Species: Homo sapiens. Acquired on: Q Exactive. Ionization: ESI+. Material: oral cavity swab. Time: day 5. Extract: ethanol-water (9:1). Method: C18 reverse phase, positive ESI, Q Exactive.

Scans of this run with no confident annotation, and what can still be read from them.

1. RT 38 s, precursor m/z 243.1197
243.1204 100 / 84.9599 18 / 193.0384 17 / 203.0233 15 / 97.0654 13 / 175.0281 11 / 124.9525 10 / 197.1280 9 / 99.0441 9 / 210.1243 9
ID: No annotation.

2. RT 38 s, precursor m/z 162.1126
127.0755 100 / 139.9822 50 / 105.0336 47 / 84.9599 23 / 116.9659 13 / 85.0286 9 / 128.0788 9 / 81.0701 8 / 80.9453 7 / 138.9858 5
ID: Ion C7H16NO3+, likely [M+NH4]+ of C7H12O3; structure open. Some main peaks are unassigned, so the spectrum may be mixed.

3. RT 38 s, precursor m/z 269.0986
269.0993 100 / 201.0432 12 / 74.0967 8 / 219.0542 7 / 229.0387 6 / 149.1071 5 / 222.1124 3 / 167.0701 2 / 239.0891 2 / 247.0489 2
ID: Ion C11H18NaO6+, likely [M+Na]+ of C11H18O6; structure open.

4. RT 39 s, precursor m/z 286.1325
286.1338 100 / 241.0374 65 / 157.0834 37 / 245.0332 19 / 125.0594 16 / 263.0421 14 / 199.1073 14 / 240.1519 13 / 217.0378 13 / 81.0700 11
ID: Small ions: 81.0700 C6H9+.

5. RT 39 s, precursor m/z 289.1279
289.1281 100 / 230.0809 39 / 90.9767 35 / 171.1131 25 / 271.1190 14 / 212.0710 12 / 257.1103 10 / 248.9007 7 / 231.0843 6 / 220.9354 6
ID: Tentative composition C14H17N4O3+. This scan alone may not settle the call.

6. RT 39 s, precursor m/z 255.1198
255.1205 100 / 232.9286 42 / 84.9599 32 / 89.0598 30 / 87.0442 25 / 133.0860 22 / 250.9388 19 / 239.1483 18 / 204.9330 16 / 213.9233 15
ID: Tentative composition C11H20NaO5+. This scan alone may not settle the call.

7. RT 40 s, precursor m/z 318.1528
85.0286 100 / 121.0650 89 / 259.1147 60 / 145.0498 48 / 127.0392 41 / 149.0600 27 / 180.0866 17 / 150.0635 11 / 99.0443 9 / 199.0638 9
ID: Tentatively Salidroside, OCC1OC(OCCc2ccc(O)cc2)C(O)C(O)C1O or a related isomer (C14H20O7, [M+NH4]+). This scan alone may not settle the call.
Possible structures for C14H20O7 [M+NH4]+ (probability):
Salidroside, OCC1OC(OCCc2ccc(O)cc2)C(O)C(O)C1O (0.30)
OCCc1ccc(OC2OC(CO)C(O)C(O)C2O)cc1 (0.08)
other (0.62)
Assigned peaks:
m/z 85.0286 C4H5O2+
m/z 99.0443 C5H7O2+
m/z 121.0650 C8H9O+ (loss of C6H15NO6)
m/z 127.0392 C6H7O3+ (loss of C8H17NO4)
m/z 145.0498 C6H9O4+ (loss of C8H15NO3)
m/z 149.0600 C9H9O2+ (loss of C5H15NO5)
m/z 180.0866 C6H14NO5+ (loss of C8H10O2)

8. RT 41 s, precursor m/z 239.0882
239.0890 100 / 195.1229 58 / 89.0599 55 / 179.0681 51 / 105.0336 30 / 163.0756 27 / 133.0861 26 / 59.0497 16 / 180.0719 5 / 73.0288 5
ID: Tentative composition C10H16NaO5+. This scan alone may not settle the call.
Assigned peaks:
m/z 59.0497 C3H7O+ (loss of C7H9NaO4)
m/z 73.0288 C3H5O2+ (loss of C7H11NaO3)
m/z 89.0599 C4H9O2+ (loss of C6H7NaO3)
m/z 105.0336 C7H5O+ (loss of C3H11NaO4)
m/z 133.0861 C6H13O3+ (loss of C4H3NaO2)
m/z 163.0756 C10H11O2+ (loss of H5NaO3)
m/z 179.0681 C8H12NaO3+ (loss of C2H4O2)
m/z 239.0890 precursor

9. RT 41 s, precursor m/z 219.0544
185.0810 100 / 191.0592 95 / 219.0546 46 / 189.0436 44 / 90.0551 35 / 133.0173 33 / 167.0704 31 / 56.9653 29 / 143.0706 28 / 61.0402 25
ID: Probably not a sample metabolite as such: calcium adduct ion, CaC7H15O5+. This scan alone may not settle the call.

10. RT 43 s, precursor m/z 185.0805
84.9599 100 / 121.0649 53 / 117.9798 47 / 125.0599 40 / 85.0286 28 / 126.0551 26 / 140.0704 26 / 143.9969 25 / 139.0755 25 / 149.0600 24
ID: Ion C9H13O4+, likely [M+H]+ of C9H12O4; structure open.
Assigned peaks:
m/z 85.0286 C4H5O2+ (loss of C5H8O2)
m/z 121.0649 C8H9O+ (loss of CH2O2 + H2O)
m/z 125.0599 C7H9O2+ (loss of C2H4O2)
m/z 139.0755 C8H11O2+ (loss of CH2O2)
m/z 149.0600 C9H9O2+ (loss of 2 H2O)

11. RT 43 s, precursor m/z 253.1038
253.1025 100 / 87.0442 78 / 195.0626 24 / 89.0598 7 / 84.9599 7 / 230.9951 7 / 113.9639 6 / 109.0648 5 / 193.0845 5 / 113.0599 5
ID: Small ions: 89.0598 C4H9O2+, 87.0442 C4H7O2+.

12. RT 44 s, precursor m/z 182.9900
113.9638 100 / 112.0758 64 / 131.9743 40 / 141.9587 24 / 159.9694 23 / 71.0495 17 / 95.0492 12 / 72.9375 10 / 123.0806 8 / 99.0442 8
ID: Reads as inorganic or metal-containing ion. This scan alone may not settle the call.

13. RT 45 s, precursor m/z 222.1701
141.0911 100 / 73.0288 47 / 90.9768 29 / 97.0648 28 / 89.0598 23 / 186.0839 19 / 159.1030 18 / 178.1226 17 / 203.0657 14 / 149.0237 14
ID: Ion C10H24NO4+, likely [M+NH4]+ of C10H20O4; structure open.
Assigned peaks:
m/z 73.0288 C3H5O2+ (loss of C7H19NO2)
m/z 89.0598 C4H9O2+ (loss of C6H15NO2)
m/z 97.0648 C6H9O+ (loss of C4H15NO3)
m/z 141.0911 C8H13O2+ (loss of C2H11NO2)

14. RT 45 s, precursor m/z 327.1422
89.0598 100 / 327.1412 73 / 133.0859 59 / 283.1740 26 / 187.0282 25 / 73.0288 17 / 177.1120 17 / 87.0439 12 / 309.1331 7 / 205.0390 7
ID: Tentative composition C14H24NaO7+. The call may need more than this one scan.
Assigned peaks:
m/z 73.0288 C3H5O2+
m/z 87.0439 C4H7O2+
m/z 89.0598 C4H9O2+
m/z 133.0859 C6H13O3+ (loss of C8H11NaO4)
m/z 177.1120 C8H17O4+ (loss of C6H7NaO3)
m/z 327.1412 precursor

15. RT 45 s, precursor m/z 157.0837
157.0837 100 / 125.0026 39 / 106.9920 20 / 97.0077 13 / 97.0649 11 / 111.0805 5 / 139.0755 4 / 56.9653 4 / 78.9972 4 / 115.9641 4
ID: Tentative composition C6H14NaO3+.

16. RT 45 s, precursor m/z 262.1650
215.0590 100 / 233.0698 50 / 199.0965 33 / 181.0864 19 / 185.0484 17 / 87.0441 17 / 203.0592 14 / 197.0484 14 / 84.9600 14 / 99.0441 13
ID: The ion is C12H24NO5+. This scan alone may not settle the call. Some main peaks are unassigned, so the spectrum may be mixed.

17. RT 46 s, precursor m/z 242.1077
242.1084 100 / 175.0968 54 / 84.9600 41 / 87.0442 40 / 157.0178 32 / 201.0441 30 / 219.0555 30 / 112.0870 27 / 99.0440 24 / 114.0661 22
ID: Unassigned.

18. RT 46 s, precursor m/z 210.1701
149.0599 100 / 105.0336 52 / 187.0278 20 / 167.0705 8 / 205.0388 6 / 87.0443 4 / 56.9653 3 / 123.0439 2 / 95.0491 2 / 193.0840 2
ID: Tentative composition C9H24NO4+. The call may need more than this one scan. Some main peaks are unassigned, so the spectrum may be mixed.

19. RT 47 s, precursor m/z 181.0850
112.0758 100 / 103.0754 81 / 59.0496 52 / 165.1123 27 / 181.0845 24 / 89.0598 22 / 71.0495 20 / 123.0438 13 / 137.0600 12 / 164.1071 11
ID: The ion is C10H13O3+. This scan alone may not settle the call.

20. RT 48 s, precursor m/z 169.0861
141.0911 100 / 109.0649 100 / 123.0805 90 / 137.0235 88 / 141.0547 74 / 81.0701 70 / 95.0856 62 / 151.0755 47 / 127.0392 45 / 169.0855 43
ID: Ion C9H13O3+, likely [M+H]+ of C9H12O3; structure open.
Possible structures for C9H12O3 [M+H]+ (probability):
Epoxyoxophorone, CC1(C)CC(=O)C2OC2(C)C1=O (0.10)
8-oxaspiro[4.5]decane-7,9-dione, O=C1CC2(CCCC2)CC(=O)O1 (0.06)
other (0.84)
Assigned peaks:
m/z 81.0701 C6H9+ (loss of C3H4O3)
m/z 95.0856 C7H11+ (loss of C2H2O3)
m/z 109.0649 C7H9O+ (loss of C2H4O2)
m/z 123.0805 C8H11O+ (loss of CH2O2)
m/z 127.0392 C6H7O3+ (loss of C3H6)
m/z 141.0547 C7H9O3+ (loss of C2H4)
m/z 141.0911 C8H13O2+ (loss of CO)
m/z 151.0755 C9H11O2+ (loss of H2O)
m/z 169.0855 precursor

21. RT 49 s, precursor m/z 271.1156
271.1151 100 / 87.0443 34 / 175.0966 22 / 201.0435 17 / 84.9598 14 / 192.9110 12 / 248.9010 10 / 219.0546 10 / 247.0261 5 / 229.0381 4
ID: Tentative composition C11H20NaO6+.

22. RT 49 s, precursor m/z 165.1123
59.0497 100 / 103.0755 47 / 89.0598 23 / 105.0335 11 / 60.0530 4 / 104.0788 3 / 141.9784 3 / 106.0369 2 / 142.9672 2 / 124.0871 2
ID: Likely Triethylene glycol monomethyl ether, COCCOCCOCCO (C7H16O4, [M+H]+). Class: Organooxygen compounds.
Possible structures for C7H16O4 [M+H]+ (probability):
Triethylene glycol monomethyl ether, COCCOCCOCCO (0.74)
other (0.26)
Assigned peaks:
m/z 59.0497 C3H7O+ (loss of C4H10O3)
m/z 89.0598 C4H9O2+ (loss of C3H8O2)
m/z 103.0755 C5H11O2+ (piece *CCOCCOC)

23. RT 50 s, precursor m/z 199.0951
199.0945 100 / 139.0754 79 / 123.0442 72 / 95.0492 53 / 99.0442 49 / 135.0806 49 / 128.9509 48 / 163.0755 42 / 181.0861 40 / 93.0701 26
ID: Small ions: 93.0701 C7H9+.

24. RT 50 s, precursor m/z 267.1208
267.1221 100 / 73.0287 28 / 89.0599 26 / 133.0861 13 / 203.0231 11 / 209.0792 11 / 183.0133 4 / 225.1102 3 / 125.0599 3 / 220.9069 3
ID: Tentative composition C12H20NaO5+.
Assigned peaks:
m/z 73.0287 C3H5O2+ (loss of C9H15NaO3)
m/z 89.0599 C4H9O2+ (loss of C8H11NaO3)
m/z 125.0599 C7H9O2+ (loss of C5H11NaO3)
m/z 133.0861 C6H13O3+ (loss of C6H7NaO2)
m/z 209.0792 C9H14NaO4+ (loss of C3H6O)
m/z 225.1102 C10H18NaO4+ (loss of C2H2O)
m/z 267.1221 precursor

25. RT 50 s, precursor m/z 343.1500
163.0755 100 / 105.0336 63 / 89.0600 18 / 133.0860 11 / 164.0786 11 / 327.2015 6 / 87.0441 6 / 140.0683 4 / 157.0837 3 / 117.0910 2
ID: Small ions: 89.0600 C4H9O2+, 87.0441 C4H7O2+. Often a marker: 89.0600 (polyethylene glycol unit); isomers are possible. Formula candidates: C15H23N2O7+ 0.38.

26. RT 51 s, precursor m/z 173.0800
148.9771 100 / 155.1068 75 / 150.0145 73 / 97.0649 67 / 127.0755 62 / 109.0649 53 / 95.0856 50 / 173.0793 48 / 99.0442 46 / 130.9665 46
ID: The ion is C8H13O4+. This scan alone may not settle the call.

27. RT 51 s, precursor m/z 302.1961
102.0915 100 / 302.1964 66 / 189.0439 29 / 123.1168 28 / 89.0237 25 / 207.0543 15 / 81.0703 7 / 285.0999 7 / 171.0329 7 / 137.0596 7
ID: Ion C15H28NO5+, likely [M+H]+ of C15H27NO5; structure open.
Possible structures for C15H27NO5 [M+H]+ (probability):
CC1(C)CC(OC(=O)CCC(=O)O)CC(C)(C)N1CCO (0.21)
CCON1C(C)(C)CC(OC(=O)CCC(=O)O)CC1(C)C (0.04)
other (0.75)
Assigned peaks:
m/z 81.0703 C6H9+
m/z 89.0237 C3H5O3+
m/z 102.0915 C5H12NO+
m/z 123.1168 C9H15+ (loss of C6H13NO5)
m/z 137.0596 C8H9O2+ (loss of C7H19NO3)
m/z 302.1964 precursor

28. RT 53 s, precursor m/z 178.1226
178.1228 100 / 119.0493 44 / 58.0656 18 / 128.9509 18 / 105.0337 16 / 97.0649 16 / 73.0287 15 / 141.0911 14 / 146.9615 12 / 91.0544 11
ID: Tentatively trimethyl(phenacyl)azanium, C[N+](C)(C)CC(=O)c1ccccc1 or a related isomer (C11H16NO, [M]+).
Possible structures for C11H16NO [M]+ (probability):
trimethyl(phenacyl)azanium, C[N+](C)(C)CC(=O)c1ccccc1 (0.50)
other (0.50)
Assigned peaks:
m/z 58.0656 C3H8N+ (loss of C8H8O)
m/z 91.0544 C7H7+ (loss of C4H9NO)
m/z 97.0649 C6H9O+ (loss of C5H7N)
m/z 105.0337 C7H5O+ (loss of C4H11N)
m/z 119.0493 C8H7O+ (loss of C3H9N)
m/z 178.1228 precursor

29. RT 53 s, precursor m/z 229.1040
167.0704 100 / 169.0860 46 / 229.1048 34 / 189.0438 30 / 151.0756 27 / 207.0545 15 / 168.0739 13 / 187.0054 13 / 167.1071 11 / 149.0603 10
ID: Tentative composition C9H18NaO5+. This scan alone may not settle the call.

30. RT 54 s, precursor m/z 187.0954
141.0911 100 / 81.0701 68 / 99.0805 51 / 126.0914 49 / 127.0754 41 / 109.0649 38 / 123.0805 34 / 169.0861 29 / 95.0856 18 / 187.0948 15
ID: Ion C9H15O4+, likely [M+H]+ of C9H14O4; structure open. This scan alone may not settle the call.
Assigned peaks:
m/z 81.0701 C6H9+ (loss of C3H6O4)
m/z 95.0856 C7H11+ (loss of C2H4O4)
m/z 99.0805 C6H11O+ (loss of C3H4O3)
m/z 109.0649 C7H9O+ (loss of C2H6O3)
m/z 123.0805 C8H11O+ (loss of CH2O2 + H2O)
m/z 127.0754 C7H11O2+ (loss of C2H4O2)
m/z 141.0911 C8H13O2+ (loss of CH2O2)
m/z 169.0861 C9H13O3+ (loss of H2O)
m/z 187.0948 precursor

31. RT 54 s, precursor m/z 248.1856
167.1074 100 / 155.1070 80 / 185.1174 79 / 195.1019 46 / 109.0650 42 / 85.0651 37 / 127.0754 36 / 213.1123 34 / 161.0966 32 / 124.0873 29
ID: Ion C12H26NO4+, likely [M+NH4]+ of C12H22O4; structure open.
Assigned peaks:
m/z 85.0651 C5H9O+ (loss of C7H17NO3)
m/z 109.0650 C7H9O+ (loss of C5H17NO3)
m/z 127.0754 C7H11O2+ (loss of C5H15NO2)
m/z 155.1070 C9H15O2+ (loss of C3H11NO2)
m/z 167.1074 C10H15O2+ (loss of C2H11NO2)
m/z 185.1174 C10H17O3+ (loss of C2H9NO)

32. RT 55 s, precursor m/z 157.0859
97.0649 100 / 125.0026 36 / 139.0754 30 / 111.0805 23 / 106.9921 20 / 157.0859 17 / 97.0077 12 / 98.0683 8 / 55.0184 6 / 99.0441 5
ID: Ion C8H13O3+, likely [M+H]+ of C8H12O3; structure open.
Possible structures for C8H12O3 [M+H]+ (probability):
6-(2-oxopropyl)oxan-2-one, CC(=O)CC1CCCC(=O)O1 (0.14)
5-butanoyloxolan-2-one, CCCC(=O)C1CCC(=O)O1 (0.08)
3-(3-oxobutyl)oxolan-2-one, CC(=O)CCC1CCOC1=O (0.04)
other (0.74)
Assigned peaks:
m/z 55.0184 C3H3O+ (loss of C5H10O2)
m/z 97.0649 C6H9O+ (loss of C2H4O2)
m/z 99.0441 C5H7O2+ (loss of C3H6O)
m/z 111.0805 C7H11O+ (loss of CH2O2)
m/z 139.0754 C8H11O2+ (loss of H2O)
m/z 157.0859 precursor

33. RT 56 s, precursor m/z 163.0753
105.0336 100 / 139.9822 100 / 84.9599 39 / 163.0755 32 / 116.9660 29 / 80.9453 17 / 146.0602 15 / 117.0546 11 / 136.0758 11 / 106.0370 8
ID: The ion is C10H11O2+. Some main peaks are unassigned, so the spectrum may be mixed.

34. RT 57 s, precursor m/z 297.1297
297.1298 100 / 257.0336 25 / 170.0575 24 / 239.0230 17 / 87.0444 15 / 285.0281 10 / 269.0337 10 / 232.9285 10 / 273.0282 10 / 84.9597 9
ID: Tentative composition C13H22NaO6+. This ion alone may not settle the call.
